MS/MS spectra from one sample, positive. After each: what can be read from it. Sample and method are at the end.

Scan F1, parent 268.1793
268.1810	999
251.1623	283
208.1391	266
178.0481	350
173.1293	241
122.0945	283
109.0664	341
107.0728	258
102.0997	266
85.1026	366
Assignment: By mass alone: 85.1026 C6H13+. Formula: undetermined. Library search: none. RT = 3.8 min

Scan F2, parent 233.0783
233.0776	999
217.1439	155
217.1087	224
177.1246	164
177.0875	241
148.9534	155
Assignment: Best ion formula, uncertain: C11H14NaO4+. This ion alone may not settle the call. RT = 3.9 min

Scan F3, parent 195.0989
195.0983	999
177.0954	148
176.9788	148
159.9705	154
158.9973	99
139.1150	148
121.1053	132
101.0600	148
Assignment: Best ion formula, uncertain: C9H16NaO3+. This scan alone may not settle the call. RT = 3.8 min

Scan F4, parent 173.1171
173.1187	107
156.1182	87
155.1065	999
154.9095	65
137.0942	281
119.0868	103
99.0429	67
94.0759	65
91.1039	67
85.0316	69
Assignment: Ion C9H17O3+, likely [M+H]+ of C9H16O3; structure open. This scan alone may not settle the call. RT = 3.7 min.
Structure candidates for C9H16O3 [M+H]+, most likely first: Hexacyclonate, O=C(O)CC1(CO)CCCCC1 (22%); 6-(2-hydroxybutyl)oxan-2-one, CCC(O)CC1CCCC(=O)O1 (8%); FA 9:1+1O, O=CCCCCCCCC(=O)O (7%); 8-oxo-nonanoic acid, CC(=O)CCCCCCC(=O)O (6%); other (57%)
Assigned peaks: m/z 173.1187 C9H17O3+ precursor; m/z 155.1065 C9H15O2+ (loss of H2O); m/z 119.0868 C9H11+ (loss of 3 H2O); m/z 99.0429 C5H7O2+ (loss of C4H10O)

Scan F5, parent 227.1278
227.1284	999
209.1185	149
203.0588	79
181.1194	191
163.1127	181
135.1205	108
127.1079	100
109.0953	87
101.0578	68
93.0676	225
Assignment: Best ion formula, uncertain: C12H19O4+. RT = 3.7 min

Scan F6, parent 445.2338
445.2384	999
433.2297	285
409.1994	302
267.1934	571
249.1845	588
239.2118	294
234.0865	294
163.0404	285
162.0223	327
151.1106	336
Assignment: Best ion formula, uncertain: C21H37N2O6S+. This scan alone may not settle the call. RT = 3.8 min.
Assigned peaks: m/z 445.2384 C21H37N2O6S+ precursor; m/z 249.1845 C16H25O2+; m/z 239.2118 C14H27N2O+; m/z 163.0404 C9H7O3+; m/z 162.0223 C5H8NO3S+; m/z 151.1106 C10H15O+

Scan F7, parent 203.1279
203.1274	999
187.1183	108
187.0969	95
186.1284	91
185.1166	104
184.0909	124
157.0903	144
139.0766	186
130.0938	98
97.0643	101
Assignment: Best ion formula, uncertain: C10H19O4+. RT = 3.9 min

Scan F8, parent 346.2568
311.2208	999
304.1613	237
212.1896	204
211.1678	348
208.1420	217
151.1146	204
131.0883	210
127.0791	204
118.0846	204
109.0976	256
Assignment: Best ion formula, uncertain: C18H36NO5+. This scan alone may not settle the call. Much of the strong signal is not assigned to this ion. RT = 3.8 min

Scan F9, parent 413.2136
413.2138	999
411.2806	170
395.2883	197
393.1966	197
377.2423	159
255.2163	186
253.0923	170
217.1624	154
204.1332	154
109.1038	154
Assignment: Composition C19H34NaO8+; not identified further. This ion alone may not settle the call. Much of the strong signal is not assigned to this ion. RT = 3.9 min

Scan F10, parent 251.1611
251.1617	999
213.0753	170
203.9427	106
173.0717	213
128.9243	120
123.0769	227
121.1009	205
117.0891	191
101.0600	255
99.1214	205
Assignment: Best ion formula, uncertain: C15H23O3+. This scan alone may not settle the call. RT = 3.9 min

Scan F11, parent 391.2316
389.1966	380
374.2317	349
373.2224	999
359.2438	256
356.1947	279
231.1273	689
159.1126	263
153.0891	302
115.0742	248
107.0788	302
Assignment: Composition C19H35O8+; not identified further. This scan alone may not settle the call. RT = 3.9 min

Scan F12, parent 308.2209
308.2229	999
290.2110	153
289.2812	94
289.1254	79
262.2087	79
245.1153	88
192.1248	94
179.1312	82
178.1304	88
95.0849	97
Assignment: Best ion formula, uncertain: C18H30NO3+. This scan alone may not settle the call. RT = 3.7 min

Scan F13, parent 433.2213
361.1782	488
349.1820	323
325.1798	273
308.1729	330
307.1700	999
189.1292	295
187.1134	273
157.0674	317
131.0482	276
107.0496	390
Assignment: Ion C24H33O7+, likely [M+H]+ of C24H32O7; structure open. This scan alone may not settle the call. RT = 3.6 min.
Assigned peaks: m/z 361.1782 C24H25O3+ (loss of H8O4); m/z 349.1820 C23H25O3+ (loss of CH8O4); m/z 325.1798 C21H25O3+; m/z 307.1700 C21H23O2+; m/z 189.1292 C13H17O+; m/z 187.1134 C13H15O+; m/z 131.0482 C9H7O+; m/z 107.0496 C7H7O+

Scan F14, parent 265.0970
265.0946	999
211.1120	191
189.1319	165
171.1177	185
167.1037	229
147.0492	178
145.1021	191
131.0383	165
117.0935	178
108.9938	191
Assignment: Best ion formula, uncertain: C16H13N2O2+. This scan alone may not settle the call. RT = 3.6 min

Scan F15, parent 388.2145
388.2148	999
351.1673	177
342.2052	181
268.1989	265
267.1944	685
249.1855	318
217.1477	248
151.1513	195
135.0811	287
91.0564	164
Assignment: Ion C19H34NO5S+, likely [M+H]+ of C19H33NO5S; structure open. This scan alone may not settle the call. RT = 3.9 min.
Assigned peaks: m/z 388.2148 C19H34NO5S+ precursor; m/z 267.1944 C16H27O3+; m/z 135.0811 C9H11O+; m/z 91.0564 C4H11S+

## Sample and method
Organism: Homo sapiens
MS platform: maXis
Preparation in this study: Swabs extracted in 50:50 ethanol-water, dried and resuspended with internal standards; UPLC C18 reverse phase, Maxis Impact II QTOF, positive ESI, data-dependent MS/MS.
Run details: method: reverse phase C18, positive ESI, Maxis Impact II; clinical group: healthy; time: Week 11; material: skin swab, armpit
Title: Lululemon clothes study
Repository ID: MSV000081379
